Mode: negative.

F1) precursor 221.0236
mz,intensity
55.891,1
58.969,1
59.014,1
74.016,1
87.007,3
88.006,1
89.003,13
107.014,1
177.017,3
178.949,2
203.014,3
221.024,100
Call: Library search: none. No formula scored well. Mass differences fit H2O to 203.014. RT 16.8 min. Collision energy 40.

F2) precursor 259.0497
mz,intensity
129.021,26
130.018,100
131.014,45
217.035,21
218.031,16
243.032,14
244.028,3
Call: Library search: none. Tentative formulas, best first: C9H12N2O5P- (score 0.34, explains 53%). RT 16.8 min. Collision energy 40.

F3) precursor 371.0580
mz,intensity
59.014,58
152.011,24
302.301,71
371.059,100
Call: Best ion formula, uncertain: C16H17Cl2N2O4-. (p = 0.53). RT 16.9 min. Collision energy 40.
Assigned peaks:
- 59.014 = C2H3O2-
- 152.011 = C7H4O4-•
- 371.059 = precursor

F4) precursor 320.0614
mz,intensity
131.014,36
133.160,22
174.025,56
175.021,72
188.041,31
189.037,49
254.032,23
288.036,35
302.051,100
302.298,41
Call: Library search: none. Tentative formulas, best first: C15H12ClFN3O2- (score 0.20, explains 76%). Mass differences fit H2O to 302.051, CH4O to 288.036. RT 16.9 min. Collision energy 40.

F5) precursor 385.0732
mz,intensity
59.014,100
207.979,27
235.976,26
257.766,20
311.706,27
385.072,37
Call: Reads as inorganic or metal-containing ion. (p = 0.65). RT 17.0 min. Collision energy 40.

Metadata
Organism: Mus musculus
Mass spectrometer: Thermo Q Exactive HF hybrid Orbitrap
Genotype: wild type
Material: anterior cingulate cortex
Strain: C57 (wild-type control for Shank3b)
This injection: treatment: WT; chromatography: Reversed phase; Thermo Hypersil GOLD aQ (100 x 2.1mm,1.9um)
Project: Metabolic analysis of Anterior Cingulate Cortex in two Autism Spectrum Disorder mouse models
